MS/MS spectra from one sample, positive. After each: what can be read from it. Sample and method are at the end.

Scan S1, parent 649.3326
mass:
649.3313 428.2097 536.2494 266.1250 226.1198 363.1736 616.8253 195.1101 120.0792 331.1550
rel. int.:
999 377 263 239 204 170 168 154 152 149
Tentatively Isoleucine, L-prolyl-phenylalanyl-prolylglycyl-prolyl-, CCC(C)C(NC(=O)C1CCCN1C(=O)CNC(=O)C1CCCN1C(=O)C(Cc1ccccc1)NC(=O)C1CCCN1)C(=O)O or a related isomer (C32H46N6O7, [M+Na]+). Class: Polypeptides. This ion alone may not settle the call. Confidence 0.62. It comes off at 258 s.

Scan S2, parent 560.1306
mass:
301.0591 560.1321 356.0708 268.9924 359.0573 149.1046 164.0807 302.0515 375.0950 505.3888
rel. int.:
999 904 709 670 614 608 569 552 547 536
Ion formula probably C28H22F4NO7+. Confidence 0.63. It comes off at 399 s.
Possible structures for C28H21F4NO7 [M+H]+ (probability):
  galicaftor, O=C(O)c1ccc(C2CC(NC(=O)C3(c4ccc5c(c4)OC(F)(F)O5)CC3)c3ccc(OC(F)F)cc3O2)cc1 (0.30)
  O=C(O)c1ccccc1C1CC(NC(=O)C2(c3ccc4c(c3)OC(F)(F)O4)CC2)c2ccc(OC(F)F)cc2O1 (0.03)
  not listed (0.67)

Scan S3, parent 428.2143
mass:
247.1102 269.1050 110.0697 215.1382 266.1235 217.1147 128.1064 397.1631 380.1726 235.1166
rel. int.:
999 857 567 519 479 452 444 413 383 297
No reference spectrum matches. No confident formula. It comes off at 196 s.

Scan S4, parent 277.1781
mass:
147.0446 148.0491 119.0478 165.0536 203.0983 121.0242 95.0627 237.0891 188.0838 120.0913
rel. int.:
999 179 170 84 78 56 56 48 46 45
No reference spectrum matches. Tentative formulas, best first: C17H25O3+ (49% of fragment height). It comes off at 374 s.

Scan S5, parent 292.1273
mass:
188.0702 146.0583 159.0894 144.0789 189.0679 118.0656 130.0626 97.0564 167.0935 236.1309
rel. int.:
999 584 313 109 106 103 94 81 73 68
Tentatively NC(CO)C(=O)NC(Cc1c[nH]c2ccccc12)C(=O)O or a related isomer (C14H17N3O4, [M+H]+). Confidence 0.63. It comes off at 103 s.
Possible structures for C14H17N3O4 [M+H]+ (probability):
  NC(CO)C(=O)NC(Cc1c[nH]c2ccccc12)C(=O)O (0.63)
  not listed (0.37)
Assigned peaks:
  m/z 118.0656 C8H8N+
  m/z 144.0789 C10H10N+
  m/z 146.0583 C9H8NO+
  m/z 188.0702 C11H10NO2+

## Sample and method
Organism: Staphylococcus aureus
MS platform: impact
Method: positive polarity, MS2
Time: 1.50 h
Medium: RPMI + 10% LB
Strain: D712
Title: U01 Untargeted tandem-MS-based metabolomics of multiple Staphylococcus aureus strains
